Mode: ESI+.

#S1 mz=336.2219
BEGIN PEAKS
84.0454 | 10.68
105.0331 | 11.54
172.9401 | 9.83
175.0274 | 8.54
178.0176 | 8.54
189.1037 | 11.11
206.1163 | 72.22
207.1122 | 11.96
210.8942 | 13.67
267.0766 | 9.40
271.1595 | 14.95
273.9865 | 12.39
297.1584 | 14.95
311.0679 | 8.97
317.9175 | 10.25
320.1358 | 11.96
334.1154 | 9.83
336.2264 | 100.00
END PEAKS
Fragments with one fitting formula: 84.0454 C4H6NO+. Retention time: 1.6 min.

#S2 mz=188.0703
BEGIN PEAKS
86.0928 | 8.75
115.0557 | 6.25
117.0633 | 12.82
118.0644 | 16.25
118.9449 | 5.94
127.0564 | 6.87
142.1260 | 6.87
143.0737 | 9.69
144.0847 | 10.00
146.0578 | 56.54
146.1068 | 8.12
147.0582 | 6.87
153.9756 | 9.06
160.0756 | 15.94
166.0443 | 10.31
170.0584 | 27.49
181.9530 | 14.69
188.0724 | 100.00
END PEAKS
Mass differences fit H2O to 170.0584, CO to 160.0756. Retention time: 2.6 min.

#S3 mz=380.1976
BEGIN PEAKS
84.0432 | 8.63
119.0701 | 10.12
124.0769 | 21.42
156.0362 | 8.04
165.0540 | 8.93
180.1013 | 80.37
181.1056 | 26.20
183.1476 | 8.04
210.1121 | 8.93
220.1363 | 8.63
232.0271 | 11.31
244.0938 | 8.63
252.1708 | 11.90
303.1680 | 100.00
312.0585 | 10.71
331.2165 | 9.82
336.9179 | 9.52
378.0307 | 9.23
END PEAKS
Fragments with one fitting formula: 124.0769 C7H10NO+, 119.0701 C5H11O3+. Retention time: 3.0 min.

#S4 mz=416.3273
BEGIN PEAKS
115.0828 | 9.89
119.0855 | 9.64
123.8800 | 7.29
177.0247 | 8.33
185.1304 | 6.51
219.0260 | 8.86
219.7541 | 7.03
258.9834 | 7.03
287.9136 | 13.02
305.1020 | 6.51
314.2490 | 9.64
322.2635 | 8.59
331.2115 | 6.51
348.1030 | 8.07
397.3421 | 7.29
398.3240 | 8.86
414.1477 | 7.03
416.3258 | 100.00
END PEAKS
The ion is C23H43N3NaO2+. This ion alone may not settle the call. Retention time: 5.0 min.

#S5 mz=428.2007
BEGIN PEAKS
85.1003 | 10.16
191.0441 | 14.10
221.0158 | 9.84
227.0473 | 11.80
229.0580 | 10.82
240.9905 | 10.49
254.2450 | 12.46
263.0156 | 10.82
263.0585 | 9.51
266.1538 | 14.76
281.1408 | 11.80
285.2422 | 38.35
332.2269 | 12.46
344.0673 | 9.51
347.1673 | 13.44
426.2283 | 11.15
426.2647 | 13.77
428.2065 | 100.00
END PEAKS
Fragments with one fitting formula: 85.1003 C6H13+. Retention time: 5.4 min.

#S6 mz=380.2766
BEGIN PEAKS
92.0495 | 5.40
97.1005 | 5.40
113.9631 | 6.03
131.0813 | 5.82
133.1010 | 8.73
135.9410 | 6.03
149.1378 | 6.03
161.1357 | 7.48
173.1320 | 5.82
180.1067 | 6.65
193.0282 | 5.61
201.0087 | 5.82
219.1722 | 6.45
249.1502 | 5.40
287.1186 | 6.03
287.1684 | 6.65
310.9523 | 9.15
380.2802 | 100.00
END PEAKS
The ion is C20H39NNaO4+. This ion alone may not settle the call. Retention time: 5.7 min.

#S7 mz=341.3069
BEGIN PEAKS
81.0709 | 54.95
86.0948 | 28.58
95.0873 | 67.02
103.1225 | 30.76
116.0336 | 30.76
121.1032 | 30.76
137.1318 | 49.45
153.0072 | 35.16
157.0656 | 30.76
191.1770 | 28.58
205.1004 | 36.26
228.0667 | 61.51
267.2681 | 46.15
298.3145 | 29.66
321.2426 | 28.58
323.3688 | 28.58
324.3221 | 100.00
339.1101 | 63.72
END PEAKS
Fragments with one fitting formula: 116.0336 C4H6NO3+, 103.1225 C5H15N2+, 81.0709 C6H9+. Retention time: 5.9 min.

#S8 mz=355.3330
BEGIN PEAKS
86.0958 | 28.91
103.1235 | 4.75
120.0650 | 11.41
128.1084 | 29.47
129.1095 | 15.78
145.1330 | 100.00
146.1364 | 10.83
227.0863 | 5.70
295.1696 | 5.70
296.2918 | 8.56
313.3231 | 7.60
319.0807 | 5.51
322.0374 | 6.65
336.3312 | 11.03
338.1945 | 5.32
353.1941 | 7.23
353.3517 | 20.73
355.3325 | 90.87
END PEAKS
Tentative composition C21H43N2O2+. Confidence 0.67. Retention time: 6.2 min.
Peaks: 86.0958: C5H12N+; 103.1235: C5H15N2+; 145.1330: C7H17N2O+; 313.3231: C19H41N2O+ (loss of C2H2O); 355.3325: C21H43N2O2+ (precursor)
Chance of each structure for C21H42N2O2 [M+H]+: CCCCCCCCCCCCCC(=O)NCCCCCNC(C)=O (in silico): 0.10; none of these: 0.90

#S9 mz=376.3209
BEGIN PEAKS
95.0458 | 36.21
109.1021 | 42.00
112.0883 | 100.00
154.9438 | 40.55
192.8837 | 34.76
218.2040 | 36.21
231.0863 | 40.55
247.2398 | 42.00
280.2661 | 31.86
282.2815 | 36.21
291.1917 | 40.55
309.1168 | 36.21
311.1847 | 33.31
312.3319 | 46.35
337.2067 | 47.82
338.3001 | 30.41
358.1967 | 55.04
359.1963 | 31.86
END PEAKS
Tentative composition C24H42NO2+. Retention time: 6.2 min.

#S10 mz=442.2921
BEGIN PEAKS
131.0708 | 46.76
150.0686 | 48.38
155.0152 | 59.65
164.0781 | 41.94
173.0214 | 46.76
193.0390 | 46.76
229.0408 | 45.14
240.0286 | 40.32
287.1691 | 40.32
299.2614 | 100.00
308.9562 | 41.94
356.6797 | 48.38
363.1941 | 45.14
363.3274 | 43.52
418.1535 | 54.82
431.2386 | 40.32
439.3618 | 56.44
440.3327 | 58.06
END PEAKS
The ion is C25H41NNaO4+. This ion alone may not settle the call. Much of the strong signal is not assigned to this ion. Retention time: 6.7 min.

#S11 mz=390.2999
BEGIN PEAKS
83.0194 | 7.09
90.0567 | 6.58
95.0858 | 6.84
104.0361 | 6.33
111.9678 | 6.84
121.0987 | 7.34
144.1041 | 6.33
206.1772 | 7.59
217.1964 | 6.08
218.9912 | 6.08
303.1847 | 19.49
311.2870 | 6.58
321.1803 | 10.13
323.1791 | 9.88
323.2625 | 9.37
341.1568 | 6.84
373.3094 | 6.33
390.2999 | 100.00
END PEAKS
The ion is C22H41NNaO3+. This ion alone may not settle the call. Retention time: 6.9 min.

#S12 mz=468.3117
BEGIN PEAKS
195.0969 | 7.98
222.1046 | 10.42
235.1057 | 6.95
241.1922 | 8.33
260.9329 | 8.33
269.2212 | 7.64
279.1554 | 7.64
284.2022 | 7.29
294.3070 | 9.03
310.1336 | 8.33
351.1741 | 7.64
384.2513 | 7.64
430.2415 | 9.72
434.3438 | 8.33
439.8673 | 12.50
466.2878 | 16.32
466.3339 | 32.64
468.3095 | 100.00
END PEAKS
Tentative composition C27H43NNaO4+. This ion alone may not settle the call. Retention time: 6.9 min.

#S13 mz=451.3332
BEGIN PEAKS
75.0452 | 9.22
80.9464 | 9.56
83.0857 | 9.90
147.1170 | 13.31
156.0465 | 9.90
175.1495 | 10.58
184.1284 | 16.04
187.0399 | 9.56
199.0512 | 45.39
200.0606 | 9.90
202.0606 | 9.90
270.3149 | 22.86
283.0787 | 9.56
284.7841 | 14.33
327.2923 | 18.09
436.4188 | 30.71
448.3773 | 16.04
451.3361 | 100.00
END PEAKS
Fragments with one fitting formula: 147.1170 C11H15+, 83.0857 C6H11+, 75.0452 C3H7O2+. Retention time: 8.5 min.

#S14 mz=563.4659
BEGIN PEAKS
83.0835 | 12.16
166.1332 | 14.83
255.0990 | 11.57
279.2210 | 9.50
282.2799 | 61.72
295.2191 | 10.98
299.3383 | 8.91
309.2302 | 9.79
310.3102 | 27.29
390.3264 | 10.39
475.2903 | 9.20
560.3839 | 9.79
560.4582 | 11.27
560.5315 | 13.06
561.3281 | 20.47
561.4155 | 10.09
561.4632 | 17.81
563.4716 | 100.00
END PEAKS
No confident match or formula. Retention time: 8.7 min.

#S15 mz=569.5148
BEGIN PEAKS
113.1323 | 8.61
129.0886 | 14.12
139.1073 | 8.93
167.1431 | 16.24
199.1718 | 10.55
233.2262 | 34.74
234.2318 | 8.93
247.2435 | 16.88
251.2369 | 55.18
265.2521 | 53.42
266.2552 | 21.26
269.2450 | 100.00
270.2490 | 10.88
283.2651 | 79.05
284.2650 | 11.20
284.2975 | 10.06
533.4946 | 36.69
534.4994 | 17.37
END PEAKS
Likely formula C35H68O5 ([M+H]+, ion C35H69O5+). Confidence 0.95. Retention time: 9.2 min.
Peaks: 113.1323: C8H17+; 167.1431: C11H19O+; 233.2262: C17H29+; 247.2435: C18H31+; 251.2369: C17H31O+; 265.2521: C18H33O+; 283.2651: C18H35O2+; 533.4946: C35H65O3+ (loss of 2 H2O)

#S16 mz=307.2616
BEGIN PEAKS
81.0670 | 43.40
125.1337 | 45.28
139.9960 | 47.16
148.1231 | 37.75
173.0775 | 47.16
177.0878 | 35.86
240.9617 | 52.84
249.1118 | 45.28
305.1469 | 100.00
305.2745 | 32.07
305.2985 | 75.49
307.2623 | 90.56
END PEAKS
Tentative composition C20H35O2+. A better scan would help confirm this. Much of the strong signal is not assigned to this ion. Retention time: 10.2 min.

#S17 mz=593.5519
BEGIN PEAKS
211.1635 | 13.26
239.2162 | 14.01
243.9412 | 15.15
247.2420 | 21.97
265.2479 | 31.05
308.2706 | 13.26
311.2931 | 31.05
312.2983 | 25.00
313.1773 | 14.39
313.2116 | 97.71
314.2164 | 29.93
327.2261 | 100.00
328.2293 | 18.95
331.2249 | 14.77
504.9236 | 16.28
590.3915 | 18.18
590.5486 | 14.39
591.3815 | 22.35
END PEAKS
Tentative composition C38H73O4+. Much of the strong signal is not assigned to this ion. Retention time: 10.4 min.

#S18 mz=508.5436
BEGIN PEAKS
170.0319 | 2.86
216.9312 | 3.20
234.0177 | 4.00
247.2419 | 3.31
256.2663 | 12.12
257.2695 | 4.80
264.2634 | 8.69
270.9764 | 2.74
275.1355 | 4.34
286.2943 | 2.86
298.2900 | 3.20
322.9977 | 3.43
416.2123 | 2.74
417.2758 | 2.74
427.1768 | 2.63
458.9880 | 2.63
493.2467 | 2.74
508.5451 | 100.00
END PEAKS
Tentative composition C34H70NO+. The call may need more than this one scan. Retention time: 10.5 min.

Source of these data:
Organism: Homo sapiens
Acquired on: impact
Study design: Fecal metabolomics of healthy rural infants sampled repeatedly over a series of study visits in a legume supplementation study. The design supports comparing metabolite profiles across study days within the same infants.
Sample metadata: extract: ethanol-water (9:1); method: C18 reverse phase, ESI positive, Maxis Impact HD; time: day 2; material: feces; clinical group: healthy
Title: Malawi Legume Study
MassIVE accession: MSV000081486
